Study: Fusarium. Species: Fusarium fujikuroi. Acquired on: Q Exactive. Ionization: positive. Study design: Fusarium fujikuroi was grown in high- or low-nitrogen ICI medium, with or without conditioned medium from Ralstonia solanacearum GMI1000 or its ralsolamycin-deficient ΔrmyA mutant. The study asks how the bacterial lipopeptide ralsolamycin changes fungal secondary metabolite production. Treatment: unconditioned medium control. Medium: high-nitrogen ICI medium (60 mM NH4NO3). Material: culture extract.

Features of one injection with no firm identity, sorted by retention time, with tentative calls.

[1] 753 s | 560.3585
* 76.040 / 43 [C2H6NO2+]
* 81.071 / 11 [C6H9+]
* 89.061 / 12
* 95.086 / 14 [C7H11+]
* 100.113 / 28 [C6H14N+]
* 101.060 / 13 [C5H9O2+]
* 105.070 / 16 [C8H9+]
* 107.086 / 14 [C8H11+]
* 115.075 / 18 [C6H11O2+]
* 117.055 / 24 [C5H9O3+]
* 121.102 / 14 [C9H13+]
* 135.081 / 14 [C9H11O+]
* 158.082 / 32 [C7H12NO3+]
* 159.117 / 18 [C12H15+]
* 186.222 / 78 [C12H28N+]
* 199.148 / 19 [C15H19+]
* 209.133 / 50 [C16H17+]
* 211.148 / 17 [C16H19+]
* 213.164 / 24 [C16H21+]
* 225.165 / 13 [C17H21+]
* 227.084 / 20
* 227.143 / 54 [C16H19O+]
* 227.178 / 18
* 229.159 / 13 [C16H21O+]
* 241.195 / 12 [C18H25+]
* 293.227 / 12 [C22H29+]
* 319.242 / 78 [C24H31+]
* 320.246 / 14
* 337.253 / 100 [C24H33O+]
* 338.256 / 28
* 339.267 / 12
* 412.285 / 65 [C26H38NO3+]
* 413.288 / 17
* 414.299 / 14
* 439.207 / 17
* 471.307 / 33
ID: Best ion formula, uncertain: C32H50NO7+. (p = 0.71)

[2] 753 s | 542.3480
* 59.050 / 15 [C3H7O+]
* 73.066 / 15 [C4H9O+]
* 76.040 / 32 [C2H6NO2+]
* 86.061 / 31 [C4H8NO+]
* 87.045 / 13 [C4H7O2+]
* 89.060 / 17
* 100.113 / 28 [C6H14N+]
* 101.060 / 19 [C5H9O2+]
* 105.071 / 54 [C8H9+]
* 107.086 / 13 [C8H11+]
* 115.076 / 24 [C6H11O2+]
* 117.055 / 22 [C5H9O3+]
* 121.065 / 19 [C8H9O+]
* 134.097 / 23 [C9H12N+]
* 135.081 / 14 [C9H11O+]
* 143.071 / 18
* 158.082 / 27 [C7H12NO3+]
* 159.117 / 15 [C12H15+]
* 199.150 / 20 [C15H19+]
* 209.133 / 32 [C16H17+]
* 213.164 / 21 [C16H21+]
* 227.084 / 25
* 227.143 / 34 [C16H19O+]
* 227.180 / 13 [C17H23+]
* 229.081 / 13
* 319.242 / 49 [C24H31+]
* 320.246 / 14
* 337.253 / 97 [C24H33O+]
* 338.257 / 24
* 355.262 / 24 [C24H35O2+]
* 412.285 / 45 [C26H38NO3+]
* 413.285 / 16 [C30H37O+]
* 422.170 / 69
* 423.172 / 16
* 454.293 / 100
* 455.295 / 30
ID: Best ion formula, uncertain: C32H48NO6+. Another ion of the same compound would help confirm this. (p = 0.67)

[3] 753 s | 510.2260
* 71.086 / 2
* 73.066 / 3
* 83.087 / 3
* 89.061 / 3
* 100.113 / 5
* 101.061 / 3
* 105.071 / 7 [C8H9+]
* 107.050 / 4 [C7H7O+]
* 115.076 / 8 [C6H11O2+]
* 117.055 / 5 [C5H9O3+]
* 134.118 / 2
* 135.021 / 28 [C5H8ClO2+]
* 135.081 / 27 [C9H11O+]
* 137.018 / 9
* 143.070 / 3
* 145.086 / 6 [C7H13O3+]
* 161.096 / 3
* 173.081 / 15 [C8H13O4+]
* 173.096 / 17 [C12H13O+]
* 191.106 / 3
* 209.117 / 5 [C12H17O3+]
* 227.084 / 100 [C12H16ClO2+]
* 228.087 / 13
* 229.080 / 25
* 245.153 / 3
* 307.154 / 12 [C17H23O5+]
* 308.158 / 2
* 337.252 / 3
* 339.268 / 3
* 355.263 / 62 [C24H35O2+]
* 356.267 / 15
* 357.276 / 2
* 359.140 / 3
* 367.321 / 5
* 368.325 / 3
* 369.334 / 3
ID: Best ion formula, uncertain: C26H37ClNO7+. (p = 0.68)

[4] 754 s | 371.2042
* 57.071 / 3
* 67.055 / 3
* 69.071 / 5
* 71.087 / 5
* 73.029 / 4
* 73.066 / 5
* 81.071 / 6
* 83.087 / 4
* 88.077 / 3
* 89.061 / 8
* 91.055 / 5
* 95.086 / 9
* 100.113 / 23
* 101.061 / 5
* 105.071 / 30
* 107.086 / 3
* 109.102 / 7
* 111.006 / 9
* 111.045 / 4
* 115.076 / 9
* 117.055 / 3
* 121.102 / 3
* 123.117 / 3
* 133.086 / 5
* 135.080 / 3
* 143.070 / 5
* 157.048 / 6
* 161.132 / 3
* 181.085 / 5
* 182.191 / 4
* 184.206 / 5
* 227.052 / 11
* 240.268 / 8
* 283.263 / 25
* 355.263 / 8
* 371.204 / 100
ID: By mass alone: 161.132 C12H17+, 133.086 C6H13O3+, 123.117 C9H15+, 121.102 C9H13+, 117.055 C5H9O3+, 115.076 C6H11O2+, 111.045 C6H7O2+, 109.102 C8H13+, 107.086 C8H11+, 105.071 C8H9+, 101.061 C5H9O2+, 100.113 C6H14N+, 95.086 C7H11+, 91.055 C7H7+, 89.061 C4H9O2+, 88.077 C4H10NO+, 81.071 C6H9+, 73.029 C3H5O2+, 67.055 C5H7+. Possible markers: 133.086 (polyethylene glycol unit), 91.055 (benzyl or tropylium), 89.061 (polyethylene glycol unit).

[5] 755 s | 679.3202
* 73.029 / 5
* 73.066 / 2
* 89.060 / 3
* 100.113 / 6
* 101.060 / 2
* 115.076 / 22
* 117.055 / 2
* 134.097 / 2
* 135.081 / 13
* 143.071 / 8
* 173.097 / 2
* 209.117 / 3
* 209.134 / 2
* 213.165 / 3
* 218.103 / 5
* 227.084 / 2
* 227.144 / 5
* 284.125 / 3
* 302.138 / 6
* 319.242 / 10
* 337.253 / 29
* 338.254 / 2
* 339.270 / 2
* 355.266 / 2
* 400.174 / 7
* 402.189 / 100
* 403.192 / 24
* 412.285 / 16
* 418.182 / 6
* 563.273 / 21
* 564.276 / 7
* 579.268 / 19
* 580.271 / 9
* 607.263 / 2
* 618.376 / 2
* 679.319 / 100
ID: By mass alone: 135.081 C9H11O+, 115.076 C6H11O2+, 100.113 C6H14N+. Candidate ion formulas, none certain: C35H48N2NaO10+ 0.08.

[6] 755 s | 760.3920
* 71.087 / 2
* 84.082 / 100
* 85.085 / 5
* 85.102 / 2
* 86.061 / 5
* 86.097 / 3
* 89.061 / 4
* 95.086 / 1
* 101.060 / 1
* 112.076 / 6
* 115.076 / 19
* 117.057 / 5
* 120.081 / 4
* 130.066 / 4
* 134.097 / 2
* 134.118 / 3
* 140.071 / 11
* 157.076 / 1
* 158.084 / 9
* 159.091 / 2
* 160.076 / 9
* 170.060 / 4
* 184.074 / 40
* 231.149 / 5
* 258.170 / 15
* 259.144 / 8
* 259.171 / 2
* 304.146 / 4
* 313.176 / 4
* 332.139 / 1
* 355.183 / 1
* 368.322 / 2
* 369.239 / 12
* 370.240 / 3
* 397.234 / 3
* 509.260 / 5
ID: By mass alone: 140.071 C7H10NO2+, 115.076 C6H11O2+, 112.076 C6H10NO+, 84.082 C5H10N+. Possible markers: 84.082 (lysine or pipecolate immonium).

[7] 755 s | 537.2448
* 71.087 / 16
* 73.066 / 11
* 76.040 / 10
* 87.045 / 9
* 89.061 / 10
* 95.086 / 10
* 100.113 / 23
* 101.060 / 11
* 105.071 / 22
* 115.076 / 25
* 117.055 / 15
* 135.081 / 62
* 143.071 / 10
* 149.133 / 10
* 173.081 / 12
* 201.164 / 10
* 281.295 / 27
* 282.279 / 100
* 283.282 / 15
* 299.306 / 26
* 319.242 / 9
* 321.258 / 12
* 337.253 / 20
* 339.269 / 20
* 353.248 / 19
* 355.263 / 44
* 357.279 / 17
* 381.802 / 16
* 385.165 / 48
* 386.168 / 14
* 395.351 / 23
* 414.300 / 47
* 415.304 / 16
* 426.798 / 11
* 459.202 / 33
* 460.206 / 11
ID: Precursor loses C6H6 to 459.202. By mass alone: 149.133 C11H17+, 135.081 C9H11O+, 117.055 C5H9O3+, 115.076 C6H11O2+, 105.071 C8H9+, 101.060 C5H9O2+, 100.113 C6H14N+, 95.086 C7H11+, 89.061 C4H9O2+, 87.045 C4H7O2+, 76.040 C2H6NO2+, 73.066 C4H9O+.

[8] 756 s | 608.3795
* 76.040 / 5 [C2H6NO2+]
* 89.061 / 6
* 100.113 / 8 [C6H14N+]
* 114.055 / 5 [C5H8NO2+]
* 117.055 / 100 [C5H9O3+]
* 134.097 / 6 [C9H12N+]
* 135.117 / 5 [C10H15+]
* 161.133 / 5 [C12H17+]
* 174.076 / 31 [C7H12NO4+]
* 192.087 / 18 [C7H14NO5+]
* 201.165 / 5 [C15H21+]
* 211.148 / 6 [C16H19+]
* 213.165 / 5 [C16H21+]
* 215.180 / 10 [C16H23+]
* 225.164 / 6 [C17H21+]
* 229.159 / 10 [C16H21O+]
* 295.243 / 6 [C22H31+]
* 319.242 / 6 [C24H31+]
* 321.258 / 29 [C24H33+]
* 322.261 / 8
* 337.253 / 16 [C24H33O+]
* 339.268 / 43 [C24H35O+]
* 340.272 / 12
* 354.280 / 6 [C24H36NO+]
* 368.295 / 6 [C25H38NO+]
* 396.290 / 14 [C26H38NO2+]
* 414.302 / 5 [C26H40NO3+]
* 468.349 / 10 [C30H46NO3+]
* 470.326 / 10 [C29H44NO4+]
* 512.337 / 81 [C31H46NO5+]
* 513.341 / 29
* 514.343 / 5
* 530.348 / 16 [C31H48NO6+]
* 531.351 / 7
* 556.363 / 7
* 572.360 / 6 [C33H50NO7+]
ID: Likely formula C33H53NO9 ([M+H]+, ion C33H54NO9+). (p = 0.83)

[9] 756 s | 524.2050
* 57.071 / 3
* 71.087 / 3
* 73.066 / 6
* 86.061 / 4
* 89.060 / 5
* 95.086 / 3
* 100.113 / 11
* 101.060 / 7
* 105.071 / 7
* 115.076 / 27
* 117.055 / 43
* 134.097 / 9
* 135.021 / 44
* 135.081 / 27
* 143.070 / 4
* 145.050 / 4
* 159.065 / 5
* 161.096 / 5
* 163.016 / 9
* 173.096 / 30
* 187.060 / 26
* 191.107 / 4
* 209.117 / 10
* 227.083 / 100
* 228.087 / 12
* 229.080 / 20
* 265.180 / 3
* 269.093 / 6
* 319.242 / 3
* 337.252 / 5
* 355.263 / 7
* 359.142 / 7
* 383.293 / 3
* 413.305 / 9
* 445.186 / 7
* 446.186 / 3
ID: By mass alone: 135.081 C9H11O+, 134.097 C9H12N+, 117.055 C5H9O3+, 115.076 C6H11O2+, 105.071 C8H9+, 101.060 C5H9O2+, 100.113 C6H14N+, 89.060 C4H9O2+, 73.066 C4H9O+. Candidate ion formulas, none certain: C18H35N3NaO13+ 0.23.

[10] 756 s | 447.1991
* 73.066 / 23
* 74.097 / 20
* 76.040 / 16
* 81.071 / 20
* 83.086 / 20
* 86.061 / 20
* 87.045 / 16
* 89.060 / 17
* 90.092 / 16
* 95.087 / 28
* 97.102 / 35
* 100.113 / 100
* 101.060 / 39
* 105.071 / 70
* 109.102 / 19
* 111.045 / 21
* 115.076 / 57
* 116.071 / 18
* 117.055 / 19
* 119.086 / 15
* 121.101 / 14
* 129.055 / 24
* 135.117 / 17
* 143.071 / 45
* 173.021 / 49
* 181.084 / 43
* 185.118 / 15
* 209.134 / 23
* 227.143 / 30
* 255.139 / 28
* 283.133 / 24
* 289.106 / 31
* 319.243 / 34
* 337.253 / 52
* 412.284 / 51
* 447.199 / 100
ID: By mass alone: 135.117 C10H15+, 129.055 C6H9O3+, 121.101 C9H13+, 119.086 C9H11+, 117.055 C5H9O3+, 116.071 C5H10NO2+, 115.076 C6H11O2+, 111.045 C6H7O2+, 109.102 C8H13+, 105.071 C8H9+, 101.060 C5H9O2+, 100.113 C6H14N+, 97.102 C7H13+, 95.087 C7H11+, 90.092 C4H12NO+, 89.060 C4H9O2+, 87.045 C4H7O2+, 86.061 C4H8NO+, 83.086 C6H11+, 81.071 C6H9+, 76.040 C2H6NO2+, 74.097 C4H12N+. Possible markers: 89.060 (polyethylene glycol unit).

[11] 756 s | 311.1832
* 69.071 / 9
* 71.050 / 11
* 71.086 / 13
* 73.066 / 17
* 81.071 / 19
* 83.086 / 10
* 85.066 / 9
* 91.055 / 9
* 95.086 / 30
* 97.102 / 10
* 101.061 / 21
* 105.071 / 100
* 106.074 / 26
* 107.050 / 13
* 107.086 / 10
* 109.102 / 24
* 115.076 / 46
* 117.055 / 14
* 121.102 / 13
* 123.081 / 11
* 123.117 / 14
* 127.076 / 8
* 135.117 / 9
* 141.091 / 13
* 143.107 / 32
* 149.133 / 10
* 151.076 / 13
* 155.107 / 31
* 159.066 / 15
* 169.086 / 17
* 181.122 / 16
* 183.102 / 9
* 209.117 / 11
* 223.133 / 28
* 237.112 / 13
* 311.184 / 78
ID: By mass alone: 149.133 C11H17+, 143.107 C8H15O2+, 141.091 C8H13O2+, 135.117 C10H15+, 127.076 C7H11O2+, 123.117 C9H15+, 121.102 C9H13+, 117.055 C5H9O3+, 115.076 C6H11O2+, 109.102 C8H13+, 107.086 C8H11+, 107.050 C7H7O+, 105.071 C8H9+, 101.061 C5H9O2+, 97.102 C7H13+, 95.086 C7H11+, 91.055 C7H7+, 85.066 C5H9O+, 83.086 C6H11+, 81.071 C6H9+, 71.086 C5H11+, 71.050 C4H7O+.

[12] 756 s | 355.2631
* 69.071 / 9 [C5H9+]
* 81.071 / 30 [C6H9+]
* 83.086 / 10 [C6H11+]
* 89.061 / 8
* 93.071 / 11 [C7H9+]
* 95.086 / 28 [C7H11+]
* 101.061 / 13 [C5H9O2+]
* 105.071 / 45 [C8H9+]
* 107.086 / 28 [C8H11+]
* 109.102 / 18 [C8H13+]
* 115.076 / 10 [C6H11O2+]
* 119.086 / 9 [C9H11+]
* 121.102 / 23 [C9H13+]
* 133.102 / 15 [C10H13+]
* 135.081 / 20 [C9H11O+]
* 135.117 / 20 [C10H15+]
* 147.117 / 16 [C11H15+]
* 149.133 / 16 [C11H17+]
* 159.117 / 11 [C12H15+]
* 161.133 / 17 [C12H17+]
* 163.076 / 10 [C10H11O2+]
* 163.148 / 16 [C12H19+]
* 175.148 / 10 [C13H19+]
* 181.087 / 19
* 195.139 / 11 [C12H19O2+]
* 199.149 / 9 [C15H19+]
* 201.164 / 14 [C15H21+]
* 213.164 / 13 [C16H21+]
* 215.180 / 18 [C16H23+]
* 221.154 / 10 [C14H21O2+]
* 247.170 / 19 [C16H23O2+]
* 261.185 / 15 [C17H25O2+]
* 308.901 / 25
* 338.343 / 14
* 339.269 / 11
* 355.263 / 100 [C24H35O2+ precursor]
ID: Likely formula C24H38O4 ([M+H-2H2O]+, ion C24H35O2+). (p = 0.77)

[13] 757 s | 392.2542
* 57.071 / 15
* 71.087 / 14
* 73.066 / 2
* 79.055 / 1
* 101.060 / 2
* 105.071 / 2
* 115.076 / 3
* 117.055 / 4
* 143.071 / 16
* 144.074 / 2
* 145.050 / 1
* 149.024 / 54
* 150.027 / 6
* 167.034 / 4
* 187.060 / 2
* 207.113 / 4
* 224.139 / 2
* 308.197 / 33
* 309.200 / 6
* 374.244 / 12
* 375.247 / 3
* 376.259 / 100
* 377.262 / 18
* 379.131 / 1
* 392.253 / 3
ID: Best ion formula, uncertain: C21H34N3O4+. This spectrum alone may not be enough to confirm it.

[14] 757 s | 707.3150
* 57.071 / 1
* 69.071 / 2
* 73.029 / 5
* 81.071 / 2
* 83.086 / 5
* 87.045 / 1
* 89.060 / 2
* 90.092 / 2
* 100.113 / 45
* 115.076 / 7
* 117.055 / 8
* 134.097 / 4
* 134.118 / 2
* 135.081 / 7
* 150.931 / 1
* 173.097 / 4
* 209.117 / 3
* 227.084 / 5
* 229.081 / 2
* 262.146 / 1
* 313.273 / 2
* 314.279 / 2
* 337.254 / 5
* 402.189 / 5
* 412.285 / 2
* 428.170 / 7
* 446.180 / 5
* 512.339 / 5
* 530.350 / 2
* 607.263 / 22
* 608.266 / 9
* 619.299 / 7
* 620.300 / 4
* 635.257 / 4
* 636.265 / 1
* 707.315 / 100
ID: By mass alone: 135.081 C9H11O+, 134.118 C6H16NO2+, 134.097 C9H12N+, 117.055 C5H9O3+, 115.076 C6H11O2+, 100.113 C6H14N+, 83.086 C6H11+, 73.029 C3H5O2+. Candidate ion formulas, none certain: C36H48N2NaO11+ 0.09.

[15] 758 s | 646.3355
* 73.066 / 9 [C4H9O+]
* 84.082 / 12 [C5H10N+]
* 89.060 / 8
* 100.113 / 12 [C6H14N+]
* 101.060 / 10 [C5H9O2+]
* 115.076 / 6 [C6H11O2+]
* 117.055 / 12 [C5H9O3+]
* 134.097 / 47 [C9H12N+]
* 135.081 / 5 [C9H11O+]
* 143.071 / 5
* 153.055 / 5 [C8H9O3+]
* 173.096 / 10 [C12H13O+]
* 177.091 / 9 [C11H13O2+]
* 181.084 / 5
* 204.139 / 22 [C13H18NO+]
* 213.128 / 9 [C15H17O+]
* 227.084 / 11 [C13H16KO+]
* 232.133 / 16 [C14H18NO2+]
* 241.122 / 6
* 337.251 / 10 [C19H38KO2+]
* 414.298 / 10 [C21H45KNO4+]
* 469.292 / 11 [C24H46KO6+]
* 470.289 / 24 [C23H45KNO6+]
* 471.292 / 14 [C32H39O3+]
* 498.317 / 6 [C32H45KNO+]
* 530.310 / 6
* 540.362 / 5
* 556.357 / 12
* 557.308 / 20 [C27H50KO9+]
* 558.310 / 14
* 584.353 / 22
* 585.358 / 23
* 586.317 / 11 [C31H49KNO7+]
* 587.316 / 4
* 644.376 / 25
* 646.334 / 100 [C33H53KNO9+ precursor]
ID: Best ion formula, uncertain: C33H53KNO9+. Another ion of the same compound would help confirm this. (p = 0.68)

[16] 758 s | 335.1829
* 55.055 / 9 [C4H7+]
* 69.071 / 16
* 71.050 / 6 [C4H7O+]
* 71.087 / 12 [C5H11+]
* 73.066 / 21 [C4H9O+]
* 81.071 / 7 [C6H9+]
* 85.066 / 6 [C5H9O+]
* 87.045 / 6 [C4H7O2+]
* 87.081 / 19 [C5H11O+]
* 89.061 / 39
* 97.102 / 49 [C7H13+]
* 101.060 / 23 [C5H9O2+]
* 103.076 / 5 [C5H11O2+]
* 105.071 / 78 [C8H9+]
* 109.066 / 10 [C7H9O+]
* 113.060 / 12 [C6H9O2+]
* 115.076 / 54 [C6H11O2+]
* 115.112 / 20 [C7H15O+]
* 117.055 / 6 [C5H9O3+]
* 129.055 / 7 [C6H9O3+]
* 131.071 / 8 [C6H11O3+]
* 134.097 / 68
* 143.071 / 67
* 157.122 / 10 [C9H17O2+]
* 175.133 / 9 [C9H19O3+]
* 177.089 / 23 [C9H14NaO2+]
* 180.102 / 57
* 181.084 / 100 [C8H14NaO3+]
* 182.087 / 10
* 185.118 / 34 [C10H17O3+]
* 195.100 / 7 [C9H16NaO3+]
* 236.164 / 87
* 237.168 / 6
* 288.880 / 9
* 333.335 / 6
* 335.182 / 14 [C17H28NaO5+ precursor]
ID: Best ion formula, uncertain: C17H28NaO5+. Another ion of the same compound would help confirm this. (p = 0.71)
